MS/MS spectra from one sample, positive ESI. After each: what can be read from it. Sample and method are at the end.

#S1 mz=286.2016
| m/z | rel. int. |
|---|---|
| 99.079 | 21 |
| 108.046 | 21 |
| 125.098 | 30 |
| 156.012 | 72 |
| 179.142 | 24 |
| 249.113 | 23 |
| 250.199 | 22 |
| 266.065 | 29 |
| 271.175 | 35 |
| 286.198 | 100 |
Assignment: Unknown. Observed at 2.7 min.

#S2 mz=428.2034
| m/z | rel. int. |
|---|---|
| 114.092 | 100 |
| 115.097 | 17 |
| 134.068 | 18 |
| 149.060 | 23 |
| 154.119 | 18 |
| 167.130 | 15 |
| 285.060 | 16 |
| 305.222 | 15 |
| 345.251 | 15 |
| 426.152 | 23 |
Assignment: No annotation. Observed at 5.4 min.

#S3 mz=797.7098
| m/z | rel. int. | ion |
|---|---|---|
| 296.293 | 100 | C19H38NO+ |
| 296.345 | 22 |  |
| 297.298 | 56 | C17H37N4+ |
| 307.745 | 21 |  |
| 469.253 | 25 |  |
| 608.363 | 27 |  |
| 793.083 | 22 |  |
| 795.422 | 20 |  |
| 795.540 | 25 |  |
| 797.706 | 42 | C46H93N4O6+ (precursor) |
Assignment: [2M+H]+ of C23H46N2O3; a weak lead is pendecamaine, CCCCCCCCCCCCCCCC(=O)NCCC[N+](C)(C)CC(=O)[O-] or something close to it. Another ion of the same compound would help confirm this. (p = 0.62). Observed at 5.9 min.

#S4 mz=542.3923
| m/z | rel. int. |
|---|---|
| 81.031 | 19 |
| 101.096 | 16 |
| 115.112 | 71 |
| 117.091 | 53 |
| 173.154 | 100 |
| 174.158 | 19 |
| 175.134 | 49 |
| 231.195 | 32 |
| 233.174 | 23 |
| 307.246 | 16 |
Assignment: Candidate ion formulas, none certain: C32H52N3O4+ (94% of fragment height). Observed at 8.3 min.

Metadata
Source: Homo sapiens
Acquired on: maXis
Preparation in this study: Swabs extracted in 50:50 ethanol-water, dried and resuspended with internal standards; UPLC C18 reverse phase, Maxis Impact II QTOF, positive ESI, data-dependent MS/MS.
Time: Week 11
Material: skin swab, armpit
Method: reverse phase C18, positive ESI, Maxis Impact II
Clinical group: healthy
Data set: Lululemon clothes study
Tags: clothes, beauty
